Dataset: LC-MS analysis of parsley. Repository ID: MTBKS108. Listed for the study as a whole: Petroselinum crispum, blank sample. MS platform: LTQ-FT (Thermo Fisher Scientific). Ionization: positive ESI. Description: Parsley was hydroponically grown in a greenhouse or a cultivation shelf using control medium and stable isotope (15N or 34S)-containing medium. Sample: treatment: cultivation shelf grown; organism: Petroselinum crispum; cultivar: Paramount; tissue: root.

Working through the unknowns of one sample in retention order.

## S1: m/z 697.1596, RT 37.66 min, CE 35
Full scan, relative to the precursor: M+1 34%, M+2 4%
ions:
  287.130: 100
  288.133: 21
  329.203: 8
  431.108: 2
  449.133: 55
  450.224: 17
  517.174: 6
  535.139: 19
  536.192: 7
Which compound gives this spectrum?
Ion formula probably C30H33O19+. A better scan would help confirm this.

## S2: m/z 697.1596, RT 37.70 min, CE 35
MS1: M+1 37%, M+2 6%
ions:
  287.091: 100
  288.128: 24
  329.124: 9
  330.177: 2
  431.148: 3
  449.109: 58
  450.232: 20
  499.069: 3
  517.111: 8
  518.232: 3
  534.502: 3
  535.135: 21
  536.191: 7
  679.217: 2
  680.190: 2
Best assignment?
[M+H]+ of C30H32O19; probably Kaempferol 3-(6''-malonylglucoside)-7-glucoside, O=C(O)CC(=O)OCC1OC(Oc2c(-c3ccc(O)cc3)oc3cc(OC4OC(CO)C(O)C(O)C4O)cc(O)c3c2=O)C(O)C(O)C1O or a near isomer. A better scan would help confirm this. Estimated probability 0.70.
Ranked candidates for C30H32O19 [M+H]+: Kaempferol 3-(6''-malonylglucoside)-7-glucoside, O=C(O)CC(=O)OCC1OC(Oc2c(-c3ccc(O)cc3)oc3cc(OC4OC(CO)C(O)C(O)C4O)cc(O)c3c2=O)C(O)C(O)C1O, p=0.14; none of these, p=0.86

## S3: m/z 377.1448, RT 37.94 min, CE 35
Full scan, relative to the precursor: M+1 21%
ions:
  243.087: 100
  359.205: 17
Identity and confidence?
Tentatively Riboflavin, Cc1cc2nc3c(=O)[nH]c(=O)nc-3n(CC(O)C(O)C(O)CO)c2cc1C (C17H20N4O6, [M+H]+). A better scan would help confirm this. Estimated probability 0.60.
Ranked candidates for C17H20N4O6 [M+H]+: Riboflavin, Cc1cc2nc3c(=O)[nH]c(=O)nc-3n(CC(O)C(O)C(O)CO)c2cc1C, p=0.60; none of these, p=0.40

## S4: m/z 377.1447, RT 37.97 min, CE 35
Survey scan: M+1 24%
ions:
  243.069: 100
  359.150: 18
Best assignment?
Ion formula probably C17H21N4O6+. A better scan would help confirm this. Much of the strong signal is not assigned to this ion.

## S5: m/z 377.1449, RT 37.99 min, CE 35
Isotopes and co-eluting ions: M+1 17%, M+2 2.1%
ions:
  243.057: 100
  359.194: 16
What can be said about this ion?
Ion formula probably C17H21N4O6+. A better scan would help confirm this.

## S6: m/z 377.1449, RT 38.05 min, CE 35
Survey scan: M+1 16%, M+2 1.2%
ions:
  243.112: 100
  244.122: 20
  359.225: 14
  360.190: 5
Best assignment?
Tentatively Riboflavin, Cc1cc2nc3c(=O)[nH]c(=O)nc-3n(CC(O)C(O)C(O)CO)c2cc1C (C17H20N4O6, [M+H]+). A better scan would help confirm this. Estimated probability 0.60.
Ranked candidates for C17H20N4O6 [M+H]+: Riboflavin, Cc1cc2nc3c(=O)[nH]c(=O)nc-3n(CC(O)C(O)C(O)CO)c2cc1C, p=0.60; none of these, p=0.40

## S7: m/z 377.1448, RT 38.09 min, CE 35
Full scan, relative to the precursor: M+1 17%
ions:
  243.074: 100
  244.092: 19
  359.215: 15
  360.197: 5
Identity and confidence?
Tentatively Riboflavin, Cc1cc2nc3c(=O)[nH]c(=O)nc-3n(CC(O)C(O)C(O)CO)c2cc1C (C17H20N4O6, [M+H]+). A better scan would help confirm this. Estimated probability 0.60.
Ranked candidates for C17H20N4O6 [M+H]+: Riboflavin, Cc1cc2nc3c(=O)[nH]c(=O)nc-3n(CC(O)C(O)C(O)CO)c2cc1C, p=0.60; none of these, p=0.40

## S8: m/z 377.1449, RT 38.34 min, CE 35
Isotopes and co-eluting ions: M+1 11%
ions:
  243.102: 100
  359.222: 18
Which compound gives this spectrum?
Ion formula probably C17H21N4O6+. A better scan would help confirm this. Estimated probability 0.87.
Ranked candidates for C17H20N4O6 [M+H]+: Riboflavin, Cc1cc2nc3c(=O)[nH]c(=O)nc-3n(CC(O)C(O)C(O)CO)c2cc1C, p=0.21; none of these, p=0.79
